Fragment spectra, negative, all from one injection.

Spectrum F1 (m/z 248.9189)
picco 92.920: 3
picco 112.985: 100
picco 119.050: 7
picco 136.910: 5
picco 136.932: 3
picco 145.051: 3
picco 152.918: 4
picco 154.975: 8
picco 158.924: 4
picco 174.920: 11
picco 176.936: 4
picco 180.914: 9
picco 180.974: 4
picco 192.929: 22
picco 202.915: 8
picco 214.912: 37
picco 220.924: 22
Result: Reads as inorganic or metal-containing ion. Estimated probability 0.80. The spectrum may be mixed. Observed at 4.6 min. Collision energy 40.

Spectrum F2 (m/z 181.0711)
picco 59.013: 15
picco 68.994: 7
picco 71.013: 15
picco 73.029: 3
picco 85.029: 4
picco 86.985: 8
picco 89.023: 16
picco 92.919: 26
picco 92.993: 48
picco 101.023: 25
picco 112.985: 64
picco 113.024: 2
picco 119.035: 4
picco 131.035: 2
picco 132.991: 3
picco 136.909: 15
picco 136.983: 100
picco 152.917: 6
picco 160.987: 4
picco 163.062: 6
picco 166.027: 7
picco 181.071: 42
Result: No formula scored well. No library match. The spectrum may be mixed. Observed at 4.6 min. Collision energy 40.

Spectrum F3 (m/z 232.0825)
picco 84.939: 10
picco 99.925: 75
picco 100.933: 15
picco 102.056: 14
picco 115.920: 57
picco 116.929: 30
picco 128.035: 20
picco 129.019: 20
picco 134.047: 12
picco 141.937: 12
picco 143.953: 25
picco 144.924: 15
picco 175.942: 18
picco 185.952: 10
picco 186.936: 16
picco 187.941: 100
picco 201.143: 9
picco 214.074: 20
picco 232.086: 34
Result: Reads as inorganic or metal-containing ion. Estimated probability 0.80. The spectrum may be mixed. Observed at 4.6 min. Collision energy 40.

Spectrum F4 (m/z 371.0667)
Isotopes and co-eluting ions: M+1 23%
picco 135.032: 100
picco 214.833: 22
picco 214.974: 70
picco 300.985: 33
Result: Reads as inorganic or metal-containing ion. Estimated probability 0.65. Observed at 4.6 min. Collision energy 40.

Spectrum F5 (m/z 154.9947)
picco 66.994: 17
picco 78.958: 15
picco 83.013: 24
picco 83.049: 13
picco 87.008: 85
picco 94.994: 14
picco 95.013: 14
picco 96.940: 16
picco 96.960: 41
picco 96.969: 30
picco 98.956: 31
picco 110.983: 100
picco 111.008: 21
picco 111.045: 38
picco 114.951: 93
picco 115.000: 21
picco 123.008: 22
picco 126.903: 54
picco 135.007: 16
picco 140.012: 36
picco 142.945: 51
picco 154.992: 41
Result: No formula scored well. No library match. The spectrum may be mixed. Observed at 4.6 min. Collision energy 40.

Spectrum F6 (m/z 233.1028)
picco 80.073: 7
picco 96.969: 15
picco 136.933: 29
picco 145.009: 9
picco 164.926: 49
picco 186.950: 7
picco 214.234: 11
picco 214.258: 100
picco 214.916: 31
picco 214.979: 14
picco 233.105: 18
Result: Reads as inorganic or metal-containing ion. This scan alone may not settle the call. Estimated probability 0.78. The spectrum may be mixed. Observed at 4.6 min. Collision energy 40.

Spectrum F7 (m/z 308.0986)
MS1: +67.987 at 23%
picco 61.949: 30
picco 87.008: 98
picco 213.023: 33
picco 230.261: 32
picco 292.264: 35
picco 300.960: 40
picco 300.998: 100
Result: Best ion formula, uncertain: C11H18NO9-. Some main peaks are unassigned, so the spectrum may be mixed. Observed at 4.6 min. Collision energy 40.

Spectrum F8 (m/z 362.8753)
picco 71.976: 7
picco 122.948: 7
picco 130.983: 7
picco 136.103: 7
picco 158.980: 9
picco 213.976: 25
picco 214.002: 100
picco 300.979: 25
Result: Reads as inorganic or metal-containing ion. Estimated probability 0.65. The spectrum may be mixed. Observed at 4.6 min. Collision energy 40.

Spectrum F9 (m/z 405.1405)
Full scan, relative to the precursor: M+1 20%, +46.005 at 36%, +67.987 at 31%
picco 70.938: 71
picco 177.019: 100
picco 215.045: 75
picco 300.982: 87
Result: Composition C17H25O11-; not identified further. This scan alone may not settle the call. Some main peaks are unassigned, so the spectrum may be mixed. Observed at 4.6 min. Collision energy 40.

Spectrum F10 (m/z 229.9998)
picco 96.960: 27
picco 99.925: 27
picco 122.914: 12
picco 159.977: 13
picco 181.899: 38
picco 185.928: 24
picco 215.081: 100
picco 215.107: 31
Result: Reads as inorganic or metal-containing ion. Estimated probability 0.65. The spectrum may be mixed. Observed at 4.6 min. Collision energy 40.

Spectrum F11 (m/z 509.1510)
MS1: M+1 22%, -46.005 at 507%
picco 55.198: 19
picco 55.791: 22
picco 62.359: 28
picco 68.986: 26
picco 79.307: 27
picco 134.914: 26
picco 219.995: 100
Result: Composition C20H29O15-; not identified further. This scan alone may not settle the call. Some main peaks are unassigned, so the spectrum may be mixed. Observed at 4.6 min. Collision energy 40.

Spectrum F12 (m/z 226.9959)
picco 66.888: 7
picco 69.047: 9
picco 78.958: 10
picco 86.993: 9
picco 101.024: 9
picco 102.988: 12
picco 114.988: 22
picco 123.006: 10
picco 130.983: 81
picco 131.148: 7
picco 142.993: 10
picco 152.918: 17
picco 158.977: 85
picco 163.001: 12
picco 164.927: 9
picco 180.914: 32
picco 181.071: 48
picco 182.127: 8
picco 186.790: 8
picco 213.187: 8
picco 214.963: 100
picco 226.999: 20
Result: Reads as inorganic or metal-containing ion. Estimated probability 0.80. The spectrum may be mixed. Observed at 4.6 min. Collision energy 40.

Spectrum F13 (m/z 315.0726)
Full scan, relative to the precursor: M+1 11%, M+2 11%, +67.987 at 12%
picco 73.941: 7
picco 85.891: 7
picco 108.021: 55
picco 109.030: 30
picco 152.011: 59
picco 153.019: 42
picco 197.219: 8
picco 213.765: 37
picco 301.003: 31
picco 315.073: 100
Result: Mass differences fit C6H10O5 to 153.019. No formula scored well. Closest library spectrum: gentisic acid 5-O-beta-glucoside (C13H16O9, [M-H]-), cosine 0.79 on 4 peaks; too weak to name it. Observed at 4.6 min. Collision energy 40.

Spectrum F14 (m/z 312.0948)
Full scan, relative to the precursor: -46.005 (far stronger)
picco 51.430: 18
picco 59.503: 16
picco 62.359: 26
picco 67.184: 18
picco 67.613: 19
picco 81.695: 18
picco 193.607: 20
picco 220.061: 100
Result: Composition C11H14N5O6-; not identified further. Another ion of the same compound would help confirm this. Some main peaks are unassigned, so the spectrum may be mixed. Observed at 4.6 min. Collision energy 40.

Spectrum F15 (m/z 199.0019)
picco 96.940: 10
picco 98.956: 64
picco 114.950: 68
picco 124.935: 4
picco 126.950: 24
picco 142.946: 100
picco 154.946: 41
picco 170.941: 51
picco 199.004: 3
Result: Reads as inorganic or metal-containing ion. Estimated probability 0.80. The spectrum may be mixed. Observed at 4.5 min. Collision energy 40.

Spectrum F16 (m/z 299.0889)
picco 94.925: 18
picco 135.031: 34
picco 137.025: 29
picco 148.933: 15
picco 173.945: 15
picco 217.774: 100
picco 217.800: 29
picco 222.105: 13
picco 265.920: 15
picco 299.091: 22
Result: Best ion formula, uncertain: C12H15N2O7-. Another ion of the same compound would help confirm this. Some main peaks are unassigned, so the spectrum may be mixed. The spectrum may be mixed. Observed at 4.6 min. Collision energy 40.

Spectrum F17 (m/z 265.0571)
picco 59.013: 63 "C2H3O2-"
picco 62.054: 6
picco 71.013: 28 "C3H3O2- (loss of C6H10O7)"
picco 85.029: 32 "C4H5O2- (loss of C5H8O7)"
picco 89.023: 45 "C3H5O3- (loss of C6H8O6)"
picco 98.983: 6
picco 101.025: 18 "C4H5O3- (loss of C5H8O6)"
picco 103.039: 33 "C4H7O3- (loss of C5H6O6)"
picco 111.009: 12 "C5H3O3- (loss of C4H10O6)"
picco 112.986: 9
picco 113.024: 15 "C5H5O3- (loss of C4H8O6)"
picco 119.035: 23
picco 143.037: 8
picco 175.934: 7
picco 179.057: 8
picco 213.757: 100
Result: Best ion formula, uncertain: C9H13O9-. This scan alone may not settle the call. Estimated probability 0.79. The spectrum may be mixed. Observed at 4.6 min. Collision energy 40.

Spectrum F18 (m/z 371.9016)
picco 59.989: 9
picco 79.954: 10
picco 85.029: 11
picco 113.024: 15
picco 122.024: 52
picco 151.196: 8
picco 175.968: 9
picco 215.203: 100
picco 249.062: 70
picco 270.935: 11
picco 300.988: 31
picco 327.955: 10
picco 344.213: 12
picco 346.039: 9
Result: No formula scored well. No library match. The spectrum may be mixed. Observed at 4.5 min. Collision energy 40.

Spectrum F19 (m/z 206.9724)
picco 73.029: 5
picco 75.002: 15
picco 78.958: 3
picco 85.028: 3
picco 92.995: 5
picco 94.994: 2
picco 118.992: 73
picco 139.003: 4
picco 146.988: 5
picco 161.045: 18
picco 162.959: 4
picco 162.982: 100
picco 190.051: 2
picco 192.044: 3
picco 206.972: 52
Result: Mass differences fit CO2 to 162.982. No formula scored well. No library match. The spectrum may be mixed. Observed at 4.6 min. Collision energy 40.

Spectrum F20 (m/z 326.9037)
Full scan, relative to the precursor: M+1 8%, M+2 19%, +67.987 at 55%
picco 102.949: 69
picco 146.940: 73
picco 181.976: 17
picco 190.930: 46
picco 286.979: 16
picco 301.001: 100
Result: Reads as inorganic or metal-containing ion. Estimated probability 0.80. Observed at 4.6 min. Collision energy 40.

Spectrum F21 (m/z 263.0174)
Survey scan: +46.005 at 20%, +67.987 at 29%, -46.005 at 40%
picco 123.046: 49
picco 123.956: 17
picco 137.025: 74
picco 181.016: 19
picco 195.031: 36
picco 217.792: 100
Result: Composition C10H8NaO7-; not identified further. Another ion of the same compound would help confirm this. Observed at 4.6 min. Collision energy 40.

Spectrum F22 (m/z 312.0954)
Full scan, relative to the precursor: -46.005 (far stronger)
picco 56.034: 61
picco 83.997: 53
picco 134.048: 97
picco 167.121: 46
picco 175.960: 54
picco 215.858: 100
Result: Best ion formula, uncertain: C11H14N5O6-. Some main peaks are unassigned, so the spectrum may be mixed. Observed at 4.5 min. Collision energy 40.

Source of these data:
Source: Triticum aestivum
MS platform: Thermo Q Exactive HF-X Orbitrap
Material: grain
Extract: 80% methanol
Strain: Zhengmai 7698
Method: negative polarity, C18
This injection: cultivar: ZM7698; sample source: wheat grains
Title: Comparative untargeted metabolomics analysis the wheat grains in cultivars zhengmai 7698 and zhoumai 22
